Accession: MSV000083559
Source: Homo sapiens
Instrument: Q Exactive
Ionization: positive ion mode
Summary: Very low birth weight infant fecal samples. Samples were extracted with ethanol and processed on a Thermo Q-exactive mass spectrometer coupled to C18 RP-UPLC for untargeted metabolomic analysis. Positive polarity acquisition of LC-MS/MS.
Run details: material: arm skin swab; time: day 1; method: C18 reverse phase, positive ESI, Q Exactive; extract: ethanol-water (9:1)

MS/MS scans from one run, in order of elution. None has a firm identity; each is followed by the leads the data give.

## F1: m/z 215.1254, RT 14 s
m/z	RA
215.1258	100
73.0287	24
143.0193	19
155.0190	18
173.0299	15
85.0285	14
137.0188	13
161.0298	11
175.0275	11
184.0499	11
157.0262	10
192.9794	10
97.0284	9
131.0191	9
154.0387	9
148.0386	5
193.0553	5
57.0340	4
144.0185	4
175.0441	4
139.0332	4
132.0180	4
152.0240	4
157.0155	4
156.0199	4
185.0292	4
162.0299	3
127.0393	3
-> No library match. Formula: undetermined.

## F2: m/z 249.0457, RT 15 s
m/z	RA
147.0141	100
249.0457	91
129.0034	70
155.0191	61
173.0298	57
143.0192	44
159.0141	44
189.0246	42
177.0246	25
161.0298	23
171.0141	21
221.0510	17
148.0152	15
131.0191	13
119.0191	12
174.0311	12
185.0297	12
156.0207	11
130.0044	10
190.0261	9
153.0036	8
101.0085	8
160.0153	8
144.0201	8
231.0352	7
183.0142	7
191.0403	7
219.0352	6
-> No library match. Tentative formulas, best first: C6H9N4O7+ (87% of fragment height). Neutral losses: CO to 221.0510, C2H4O2 to 189.0246, CH2O2 + H2O to 185.0297.

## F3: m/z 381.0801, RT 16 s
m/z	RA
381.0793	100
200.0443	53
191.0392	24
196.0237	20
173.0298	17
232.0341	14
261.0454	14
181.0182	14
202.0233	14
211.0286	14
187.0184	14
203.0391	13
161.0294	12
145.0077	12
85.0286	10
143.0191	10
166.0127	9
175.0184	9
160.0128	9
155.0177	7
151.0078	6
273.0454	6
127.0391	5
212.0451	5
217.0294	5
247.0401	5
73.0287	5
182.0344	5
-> Tentative composition C15H18NaO10+. A better scan would help confirm this.
Assigned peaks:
m/z 73.0287 C3H5O2+
m/z 85.0286 C4H5O2+
m/z 127.0391 C6H7O3+
m/z 143.0191 C2H7O7+
m/z 160.0128 C7H5NaO3+•
m/z 173.0298 C3H9O8+
m/z 200.0443 C10H9NaO3+•
m/z 202.0233 C9H7NaO4+•
m/z 203.0391 C4H11O9+
m/z 232.0341 C10H9NaO5+•
m/z 381.0793 precursor

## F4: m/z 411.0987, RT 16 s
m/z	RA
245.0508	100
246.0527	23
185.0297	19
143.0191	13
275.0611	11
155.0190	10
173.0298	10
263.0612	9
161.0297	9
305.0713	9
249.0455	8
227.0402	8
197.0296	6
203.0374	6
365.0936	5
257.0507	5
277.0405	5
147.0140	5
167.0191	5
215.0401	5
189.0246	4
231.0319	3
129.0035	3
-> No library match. Tentative formulas, best first: C12H19N4O12+ (97% of fragment height); C19H20N2NaO5S+ (100% of fragment height).

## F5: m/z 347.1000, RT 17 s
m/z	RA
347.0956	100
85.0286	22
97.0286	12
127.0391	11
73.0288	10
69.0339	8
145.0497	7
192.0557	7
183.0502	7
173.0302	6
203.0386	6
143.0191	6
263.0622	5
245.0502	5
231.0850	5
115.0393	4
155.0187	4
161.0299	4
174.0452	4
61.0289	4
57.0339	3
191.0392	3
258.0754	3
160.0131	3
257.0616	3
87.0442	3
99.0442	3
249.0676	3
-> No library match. Formula: undetermined. Fragments with one fitting formula: 115.0393 C5H7O3+, 87.0442 C4H7O2+, 85.0286 C4H5O2+, 73.0288 C3H5O2+, 69.0339 C4H5O+, 61.0289 C2H5O2+, 57.0339 C3H5O+.

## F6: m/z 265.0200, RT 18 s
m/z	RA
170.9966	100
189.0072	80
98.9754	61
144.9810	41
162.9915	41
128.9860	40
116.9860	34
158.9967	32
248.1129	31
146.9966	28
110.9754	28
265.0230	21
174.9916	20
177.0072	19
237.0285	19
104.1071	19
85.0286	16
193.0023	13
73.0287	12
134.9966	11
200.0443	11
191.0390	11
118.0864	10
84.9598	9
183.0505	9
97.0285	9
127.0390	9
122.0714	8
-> Likely calcium adduct ion: CaC11H13O3S+.

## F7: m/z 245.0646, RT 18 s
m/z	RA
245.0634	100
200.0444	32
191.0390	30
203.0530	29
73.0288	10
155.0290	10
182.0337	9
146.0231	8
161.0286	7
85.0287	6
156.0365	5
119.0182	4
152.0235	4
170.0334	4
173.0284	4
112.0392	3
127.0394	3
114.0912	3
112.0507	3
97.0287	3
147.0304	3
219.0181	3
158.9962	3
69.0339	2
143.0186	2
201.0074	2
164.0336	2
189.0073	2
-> Tentative composition C8H14NaO7+. A better scan would help confirm this.

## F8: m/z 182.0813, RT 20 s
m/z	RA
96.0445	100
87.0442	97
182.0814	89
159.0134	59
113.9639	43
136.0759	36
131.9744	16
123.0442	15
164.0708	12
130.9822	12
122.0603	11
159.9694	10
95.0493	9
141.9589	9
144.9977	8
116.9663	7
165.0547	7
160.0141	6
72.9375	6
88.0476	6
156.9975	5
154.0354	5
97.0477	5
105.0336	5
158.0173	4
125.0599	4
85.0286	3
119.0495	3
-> Tentative composition C9H12NO3+.
Assigned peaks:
m/z 87.0442 C4H7O2+ (loss of C5H5NO)
m/z 95.0493 C6H7O+ (loss of C3H5NO2)
m/z 96.0445 C5H6NO+ (loss of C4H6O2)
m/z 105.0336 C7H5O+ (loss of C2H7NO2)
m/z 122.0603 C7H8NO+ (loss of C2H4O2)
m/z 123.0442 C7H7O2+ (loss of C2H5NO)
m/z 136.0759 C8H10NO+ (loss of CH2O2)
m/z 164.0708 C9H10NO2+ (loss of H2O)
m/z 165.0547 C9H9O3+ (loss of NH3)
m/z 182.0814 precursor

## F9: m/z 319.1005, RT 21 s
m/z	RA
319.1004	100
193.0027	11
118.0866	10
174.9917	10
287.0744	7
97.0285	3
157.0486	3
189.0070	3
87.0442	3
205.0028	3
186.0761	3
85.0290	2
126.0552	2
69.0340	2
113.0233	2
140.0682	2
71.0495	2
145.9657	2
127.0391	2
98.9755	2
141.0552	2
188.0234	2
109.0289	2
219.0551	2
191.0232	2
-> Tentative composition C11H20NaO9+. A better scan would help confirm this.

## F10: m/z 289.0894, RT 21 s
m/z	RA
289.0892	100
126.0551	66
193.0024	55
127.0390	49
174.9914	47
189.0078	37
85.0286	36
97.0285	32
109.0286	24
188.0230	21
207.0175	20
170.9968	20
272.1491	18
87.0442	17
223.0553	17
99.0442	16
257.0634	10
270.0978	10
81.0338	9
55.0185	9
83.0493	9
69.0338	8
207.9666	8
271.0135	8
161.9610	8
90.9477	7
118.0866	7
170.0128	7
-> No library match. Formula: undetermined. Neutral losses: CH4O to 257.0634. Fragments with one fitting formula: 118.0866 C5H12NO2+, 87.0442 C4H7O2+, 85.0286 C4H5O2+, 55.0185 C3H3O+.

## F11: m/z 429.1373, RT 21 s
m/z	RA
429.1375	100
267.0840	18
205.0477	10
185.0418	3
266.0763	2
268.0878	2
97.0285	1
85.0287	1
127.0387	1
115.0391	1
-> Tentatively COc1cc(C(O)C(O)CO)cc(OC)c1OC1OC(CO)C(O)C(O)C1O or a related isomer (C17H26O11, [M+Na]+). Likely class: Organooxygen compounds.
Assigned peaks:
m/z 85.0287 C4H5O2+
m/z 97.0285 C5H5O2+
m/z 127.0387 C6H7O3+
m/z 185.0418 C6H10NaO5+
m/z 205.0477 C9H10NaO4+
m/z 266.0763 C11H15NaO6+•
m/z 267.0840 C11H16NaO6+
m/z 429.1375 precursor
Chance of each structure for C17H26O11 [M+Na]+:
COc1cc(C(O)C(O)CO)cc(OC)c1OC1OC(CO)C(O)C(O)C1O, p=0.69
not listed, p=0.31

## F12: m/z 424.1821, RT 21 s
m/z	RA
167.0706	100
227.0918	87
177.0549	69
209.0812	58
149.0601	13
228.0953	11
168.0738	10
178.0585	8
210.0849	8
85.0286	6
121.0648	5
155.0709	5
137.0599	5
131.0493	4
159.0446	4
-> Tentatively COc1cc(C(O)C(CO)OC2OC(CO)C(O)C(O)C2O)cc(OC)c1O or a related isomer (C17H26O11, [M+NH4]+).
Assigned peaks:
m/z 85.0286 C4H5O2+
m/z 121.0648 C8H9O+
m/z 137.0599 C8H9O2+
m/z 149.0601 C9H9O2+
m/z 155.0709 C8H11O3+
m/z 167.0706 C9H11O3+
m/z 177.0549 C10H9O3+
m/z 209.0812 C11H13O4+
m/z 227.0918 C11H15O5+
Chance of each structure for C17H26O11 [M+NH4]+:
COc1cc(C(O)C(O)CO)cc(OC)c1OC1OC(CO)C(O)C(O)C1O, p=0.15
COc1cc(C(O)C(CO)OC2OC(CO)C(O)C(O)C2O)cc(OC)c1O, p=0.13
COc1cc(C(OC2OC(CO)C(O)C(O)C2O)C(O)CO)cc(OC)c1O, p=0.12
COc1cc(C(O)C(O)COC2OC(CO)C(O)C(O)C2O)cc(OC)c1O, p=0.03
not listed, p=0.57

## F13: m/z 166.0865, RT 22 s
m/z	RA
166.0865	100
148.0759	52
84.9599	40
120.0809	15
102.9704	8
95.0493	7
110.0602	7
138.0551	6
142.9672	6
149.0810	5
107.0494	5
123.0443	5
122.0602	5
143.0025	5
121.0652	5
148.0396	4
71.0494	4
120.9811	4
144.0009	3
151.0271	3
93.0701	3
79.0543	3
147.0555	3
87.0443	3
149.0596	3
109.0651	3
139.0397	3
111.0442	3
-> Likely formula C9H11NO2 ([M+H]+, ion C9H12NO2+).
Assigned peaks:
m/z 71.0494 C4H7O+ (loss of C5H5NO)
m/z 79.0543 C6H7+ (loss of C3H5NO2)
m/z 87.0443 C4H7O2+ (loss of C5H5N)
m/z 93.0701 C7H9+ (loss of C2H3NO2)
m/z 95.0493 C6H7O+ (loss of C3H5NO)
m/z 107.0494 C7H7O+ (loss of C2H5NO)
m/z 109.0651 C7H9O+ (loss of C2H3NO)
m/z 110.0602 C6H8NO+ (loss of C3H4O)
m/z 111.0442 C6H7O2+ (loss of C3H5N)
m/z 120.0809 C8H10N+ (loss of CH2O2)
m/z 121.0652 C8H9O+ (loss of CH3NO)
m/z 122.0602 C7H8NO+ (loss of C2H4O)
m/z 123.0443 C7H7O2+ (loss of C2H5N)
m/z 138.0551 C7H8NO2+ (loss of C2H4)
m/z 148.0759 C9H10NO+ (loss of H2O)
m/z 149.0596 C9H9O2+ (loss of NH3)
m/z 166.0865 precursor

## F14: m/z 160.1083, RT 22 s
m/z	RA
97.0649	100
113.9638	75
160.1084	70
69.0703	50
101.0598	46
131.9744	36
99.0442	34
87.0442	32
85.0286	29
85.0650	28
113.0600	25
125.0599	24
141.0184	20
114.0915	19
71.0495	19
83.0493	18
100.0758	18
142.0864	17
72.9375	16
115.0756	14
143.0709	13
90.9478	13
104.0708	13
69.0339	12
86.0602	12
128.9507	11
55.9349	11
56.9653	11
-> Likely formula C6H13N3O2 ([M+H]+, ion C6H14N3O2+).

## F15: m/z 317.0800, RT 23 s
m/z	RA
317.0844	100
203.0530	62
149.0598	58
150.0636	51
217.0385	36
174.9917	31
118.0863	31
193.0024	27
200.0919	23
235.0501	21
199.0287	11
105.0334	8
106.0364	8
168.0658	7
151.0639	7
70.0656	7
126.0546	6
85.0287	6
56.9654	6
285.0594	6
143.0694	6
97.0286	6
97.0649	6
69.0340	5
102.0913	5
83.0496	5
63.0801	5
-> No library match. Formula: undetermined. Fragments with one fitting formula: 118.0863 C5H12NO2+, 85.0287 C4H5O2+, 83.0496 C5H7O+, 70.0656 C4H8N+, 69.0340 C4H5O+.

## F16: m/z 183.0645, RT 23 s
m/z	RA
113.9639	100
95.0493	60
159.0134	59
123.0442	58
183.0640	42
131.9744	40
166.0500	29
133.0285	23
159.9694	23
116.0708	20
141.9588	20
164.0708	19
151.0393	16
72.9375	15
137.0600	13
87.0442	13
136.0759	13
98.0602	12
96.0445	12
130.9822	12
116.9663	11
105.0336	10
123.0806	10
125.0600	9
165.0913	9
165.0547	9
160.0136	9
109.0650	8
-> Composition C9H11O4+; not identified further. A better scan would help confirm this. Some main peaks are unassigned, so the spectrum may be mixed.

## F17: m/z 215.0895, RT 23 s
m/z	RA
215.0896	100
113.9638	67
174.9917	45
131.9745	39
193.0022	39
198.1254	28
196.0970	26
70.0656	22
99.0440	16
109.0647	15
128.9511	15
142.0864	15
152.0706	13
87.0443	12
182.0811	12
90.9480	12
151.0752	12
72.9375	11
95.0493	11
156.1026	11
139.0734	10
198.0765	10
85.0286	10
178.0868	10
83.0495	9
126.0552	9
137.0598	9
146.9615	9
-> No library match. Formula: undetermined. Fragments with one fitting formula: 87.0443 C4H7O2+, 70.0656 C4H8N+. Commonly read as 70.0656 (proline immonium), though other structures fit.

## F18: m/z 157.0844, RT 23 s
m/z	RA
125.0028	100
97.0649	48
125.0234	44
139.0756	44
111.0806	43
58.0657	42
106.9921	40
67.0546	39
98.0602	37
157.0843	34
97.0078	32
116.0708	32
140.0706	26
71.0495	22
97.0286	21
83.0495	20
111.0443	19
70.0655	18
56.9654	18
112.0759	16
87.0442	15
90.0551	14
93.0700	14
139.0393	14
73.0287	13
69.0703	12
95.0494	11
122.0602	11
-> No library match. Formula: undetermined. Fragments with one fitting formula: 116.0708 C5H10NO2+, 93.0700 C7H9+, 90.0551 C3H8NO2+, 87.0442 C4H7O2+, 73.0287 C3H5O2+, 69.0703 C5H9+, 67.0546 C5H7+.

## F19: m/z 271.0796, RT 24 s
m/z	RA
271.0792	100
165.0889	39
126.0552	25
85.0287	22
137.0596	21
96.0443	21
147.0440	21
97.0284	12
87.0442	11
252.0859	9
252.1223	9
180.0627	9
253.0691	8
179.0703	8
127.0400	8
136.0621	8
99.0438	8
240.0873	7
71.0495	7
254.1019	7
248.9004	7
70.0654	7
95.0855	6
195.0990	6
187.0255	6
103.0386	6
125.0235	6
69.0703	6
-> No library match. Formula: undetermined. Neutral losses: H2O to 253.0691. Fragments with one fitting formula: 127.0400 C6H7O3+, 103.0386 C4H7O3+, 95.0855 C7H11+, 87.0442 C4H7O2+, 85.0287 C4H5O2+, 70.0654 C4H8N+, 69.0703 C5H9+. Commonly read as 70.0654 (proline immonium), though other structures fit.
